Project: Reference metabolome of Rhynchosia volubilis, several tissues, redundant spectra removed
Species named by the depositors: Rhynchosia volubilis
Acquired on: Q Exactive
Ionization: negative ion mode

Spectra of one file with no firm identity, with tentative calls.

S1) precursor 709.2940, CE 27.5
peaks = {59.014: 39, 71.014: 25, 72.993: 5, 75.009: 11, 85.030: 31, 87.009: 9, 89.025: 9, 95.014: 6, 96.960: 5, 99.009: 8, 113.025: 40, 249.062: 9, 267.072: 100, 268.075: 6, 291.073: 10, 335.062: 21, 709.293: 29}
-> Fragments: 267.072 C9H15O9-, 113.025 C5H5O3-. C31H49O18-; most likely C31H50O18 as [M-H]-. No structure assigned.

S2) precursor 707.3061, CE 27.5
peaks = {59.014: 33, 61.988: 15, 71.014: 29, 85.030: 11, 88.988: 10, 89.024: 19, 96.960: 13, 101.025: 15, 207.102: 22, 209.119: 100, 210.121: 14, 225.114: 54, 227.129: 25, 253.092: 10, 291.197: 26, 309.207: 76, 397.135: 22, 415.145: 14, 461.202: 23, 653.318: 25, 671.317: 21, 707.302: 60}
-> Fragments with one fitting formula: 101.025 C4H5O3-, 89.024 C3H5O3-, 85.030 C4H5O2-, 71.014 C3H3O2-, 59.014 C2H3O2-. Often a marker: 89.024 (lactate); isomers are possible.

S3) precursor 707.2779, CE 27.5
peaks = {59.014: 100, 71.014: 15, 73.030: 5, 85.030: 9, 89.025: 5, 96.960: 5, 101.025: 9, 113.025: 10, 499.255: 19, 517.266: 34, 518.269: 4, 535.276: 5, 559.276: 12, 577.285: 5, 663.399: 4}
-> Fragments: 517.266 C25H41O11-, 499.255 C25H39O10-, 71.014 C3H3O2-, 59.014 C2H3O2-. Best ion formula, uncertain: C31H47O18-.

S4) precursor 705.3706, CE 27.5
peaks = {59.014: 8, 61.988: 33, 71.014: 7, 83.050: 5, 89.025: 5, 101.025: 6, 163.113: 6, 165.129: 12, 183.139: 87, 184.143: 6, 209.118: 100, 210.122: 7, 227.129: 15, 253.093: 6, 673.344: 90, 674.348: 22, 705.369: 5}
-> Neutral losses: CH4O to 673.344. Fragments: 673.344 C33H53O14-, 209.118 C12H17O3-. Best ion formula, uncertain: C34H57O15-.

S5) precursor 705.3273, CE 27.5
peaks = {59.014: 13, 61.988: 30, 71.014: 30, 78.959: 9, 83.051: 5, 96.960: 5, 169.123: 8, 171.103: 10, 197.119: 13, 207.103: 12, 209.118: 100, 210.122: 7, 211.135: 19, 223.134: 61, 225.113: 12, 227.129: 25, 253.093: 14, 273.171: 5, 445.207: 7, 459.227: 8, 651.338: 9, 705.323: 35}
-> Fragments with one fitting formula: 171.103 C9H15O3-, 169.123 C10H17O2-, 71.014 C3H3O2-, 59.014 C2H3O2-.

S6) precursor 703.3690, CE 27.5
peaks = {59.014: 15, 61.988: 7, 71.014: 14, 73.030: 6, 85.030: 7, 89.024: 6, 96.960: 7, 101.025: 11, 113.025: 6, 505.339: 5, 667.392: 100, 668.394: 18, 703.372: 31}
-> Neutral losses: HCl to 667.392. Fragments with one fitting formula: 113.025 C5H5O3-, 101.025 C4H5O3-, 89.024 C3H5O3-, 85.030 C4H5O2-, 73.030 C3H5O2-, 71.014 C3H3O2-, 59.014 C2H3O2-.

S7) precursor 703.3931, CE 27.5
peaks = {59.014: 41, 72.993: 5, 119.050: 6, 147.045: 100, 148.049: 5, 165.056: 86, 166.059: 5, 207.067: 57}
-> Candidate ion formulas, none certain: C45H52FN2O4- (95% of fragment height); C36H55N4O10- (95% of fragment height). Top candidate: [M-H]- of C45H53FN2O4. If C45H52FN2O4-: fragments: 165.056 C9H9O3-, 147.045 C9H7O2-.

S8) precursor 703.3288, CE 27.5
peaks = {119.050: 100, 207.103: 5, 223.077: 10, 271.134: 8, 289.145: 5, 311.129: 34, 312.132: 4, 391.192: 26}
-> Not annotated.

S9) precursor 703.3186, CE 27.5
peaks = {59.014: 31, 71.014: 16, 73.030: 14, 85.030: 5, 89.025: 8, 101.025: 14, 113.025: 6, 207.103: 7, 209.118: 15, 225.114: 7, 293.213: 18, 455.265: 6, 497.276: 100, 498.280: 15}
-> Peaks explained: 497.276 C26H41O9-, 293.213 C18H29O3-, 59.014 C2H3O2-. C33H51O16-; most likely C33H52O16 as [M-H]-. No structure assigned.

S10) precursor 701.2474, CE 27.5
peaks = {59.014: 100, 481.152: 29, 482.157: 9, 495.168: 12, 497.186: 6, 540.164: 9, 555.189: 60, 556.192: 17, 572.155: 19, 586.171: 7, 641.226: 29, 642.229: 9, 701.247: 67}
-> Neutral losses: C2H4O2 to 641.226, C6H10O4 to 555.189. Fragments with one fitting formula: 59.014 C2H3O2-. Candidate ion formulas, none certain: C34H39F2N4O8S- (100% of fragment height). Top candidate: [M-H]- of C34H40F2N4O8S.

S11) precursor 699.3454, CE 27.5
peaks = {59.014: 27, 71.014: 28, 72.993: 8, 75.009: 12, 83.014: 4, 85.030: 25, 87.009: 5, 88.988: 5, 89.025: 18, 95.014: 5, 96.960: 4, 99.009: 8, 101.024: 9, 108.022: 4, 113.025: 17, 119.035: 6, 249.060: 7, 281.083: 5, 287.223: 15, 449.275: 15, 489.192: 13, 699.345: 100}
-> Peaks explained: 89.025 C3H5O3-, 85.030 C4H5O2-, 71.014 C3H3O2-, 59.014 C2H3O2-. Best ion formula, uncertain: C31H55O17-.

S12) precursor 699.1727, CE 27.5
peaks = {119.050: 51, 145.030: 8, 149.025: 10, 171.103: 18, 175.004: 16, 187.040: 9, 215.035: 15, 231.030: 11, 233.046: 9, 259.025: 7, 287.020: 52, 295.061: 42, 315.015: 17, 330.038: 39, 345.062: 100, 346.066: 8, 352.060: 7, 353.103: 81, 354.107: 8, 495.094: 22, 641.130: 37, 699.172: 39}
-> Candidate ion formulas, none certain: C37H31O14- (94% of fragment height). Top candidate: [M-H]- of C37H32O14. If C37H31O14-: main product ions: 353.103 C20H17O6-, 345.062 C17H13O8-.

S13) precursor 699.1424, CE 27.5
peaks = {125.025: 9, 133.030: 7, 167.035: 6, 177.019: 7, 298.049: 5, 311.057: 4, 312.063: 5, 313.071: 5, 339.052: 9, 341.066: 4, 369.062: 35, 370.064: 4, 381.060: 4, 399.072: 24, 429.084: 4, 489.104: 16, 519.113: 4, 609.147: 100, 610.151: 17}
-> Fragment formulas: 609.147 C27H29O16-, 399.072 C20H15O9-, 369.062 C19H13O8-. Best ion formula, uncertain: C29H31O20-.

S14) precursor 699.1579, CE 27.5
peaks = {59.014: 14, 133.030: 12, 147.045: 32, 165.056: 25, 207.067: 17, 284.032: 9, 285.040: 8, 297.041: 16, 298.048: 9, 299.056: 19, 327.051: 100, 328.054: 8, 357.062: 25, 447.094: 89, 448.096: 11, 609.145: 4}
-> Peaks explained: 447.094 C21H19O11-, 357.062 C18H13O8-, 327.051 C17H11O7-, 147.045 C9H7O2-. Best ion formula, uncertain: C33H31O17-.

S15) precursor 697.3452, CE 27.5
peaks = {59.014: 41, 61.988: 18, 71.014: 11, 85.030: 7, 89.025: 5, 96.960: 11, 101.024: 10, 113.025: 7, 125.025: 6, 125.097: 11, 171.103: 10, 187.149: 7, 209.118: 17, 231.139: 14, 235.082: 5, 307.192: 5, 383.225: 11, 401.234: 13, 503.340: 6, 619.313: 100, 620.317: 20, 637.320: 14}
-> Peaks explained: 619.313 C33H47O11-, 59.014 C2H3O2-. Best ion formula, uncertain: C35H53O14-.

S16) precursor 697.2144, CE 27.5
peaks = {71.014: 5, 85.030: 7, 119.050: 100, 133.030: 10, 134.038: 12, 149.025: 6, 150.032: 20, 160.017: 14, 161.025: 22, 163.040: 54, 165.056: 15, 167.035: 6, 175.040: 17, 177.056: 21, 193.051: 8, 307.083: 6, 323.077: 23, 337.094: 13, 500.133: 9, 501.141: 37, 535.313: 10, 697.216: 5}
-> Assigned ions: 163.040 C9H7O3-, 119.050 C8H7O-. C35H37O15-; most likely C35H38O15 as [M-H]-. No structure assigned.

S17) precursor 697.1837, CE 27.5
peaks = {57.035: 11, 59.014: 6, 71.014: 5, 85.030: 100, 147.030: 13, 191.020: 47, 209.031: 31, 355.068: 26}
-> Candidate ion formulas, none certain: C27H37O21- (80% of fragment height); C40H29N2O10- (80% of fragment height). Top candidate: [M-H]- of C27H38O21. If C27H37O21-: fragments: 355.068 C15H15O10-, 209.031 C6H9O8-, 191.020 C6H7O7-, 85.030 C4H5O2-.

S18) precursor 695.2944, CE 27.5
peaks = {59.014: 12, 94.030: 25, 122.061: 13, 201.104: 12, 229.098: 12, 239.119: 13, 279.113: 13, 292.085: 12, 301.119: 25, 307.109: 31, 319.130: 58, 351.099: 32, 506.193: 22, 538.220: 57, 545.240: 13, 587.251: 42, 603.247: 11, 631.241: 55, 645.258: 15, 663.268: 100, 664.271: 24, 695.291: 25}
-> Neutral losses: CH4O to 663.268. Fragments with one fitting formula: 122.061 C7H8NO-, 94.030 C5H4NO-, 59.014 C2H3O2-.

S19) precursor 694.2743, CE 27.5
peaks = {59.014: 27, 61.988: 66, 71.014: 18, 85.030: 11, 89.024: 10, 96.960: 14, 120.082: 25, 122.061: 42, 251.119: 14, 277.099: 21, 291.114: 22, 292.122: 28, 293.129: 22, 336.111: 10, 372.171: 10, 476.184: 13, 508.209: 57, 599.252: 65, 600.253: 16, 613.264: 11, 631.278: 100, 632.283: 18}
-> Fragments with one fitting formula: 122.061 C7H8NO-, 120.082 C8H10N-, 89.024 C3H5O3-, 85.030 C4H5O2-, 71.014 C3H3O2-, 59.014 C2H3O2-.

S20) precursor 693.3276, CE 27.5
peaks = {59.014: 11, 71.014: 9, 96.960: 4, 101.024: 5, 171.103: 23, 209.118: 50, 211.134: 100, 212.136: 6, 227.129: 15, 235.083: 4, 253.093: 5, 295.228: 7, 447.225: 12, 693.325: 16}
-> Fragments with one fitting formula: 171.103 C9H15O3-, 71.014 C3H3O2-, 59.014 C2H3O2-.

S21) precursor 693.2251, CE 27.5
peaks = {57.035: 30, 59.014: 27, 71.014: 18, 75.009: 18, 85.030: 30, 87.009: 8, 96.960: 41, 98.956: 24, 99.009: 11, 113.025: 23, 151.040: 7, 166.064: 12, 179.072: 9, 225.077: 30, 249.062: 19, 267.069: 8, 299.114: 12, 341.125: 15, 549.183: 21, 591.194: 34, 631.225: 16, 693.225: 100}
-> Fragments with one fitting formula: 113.025 C5H5O3-, 99.009 C4H3O3-, 87.009 C3H3O3-, 85.030 C4H5O2-, 75.009 C2H3O3-, 71.014 C3H3O2-, 59.014 C2H3O2-, 57.035 C3H5O-. Often a marker: 113.025 (hexuronic acid or hexose fragment); isomers are possible.

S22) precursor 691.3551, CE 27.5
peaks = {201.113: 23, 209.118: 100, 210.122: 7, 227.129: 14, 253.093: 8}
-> Peaks explained: 227.129 C12H19O4-, 209.118 C12H17O3-, 201.113 C10H17O4-. Best ion formula, uncertain: C33H55O15-.
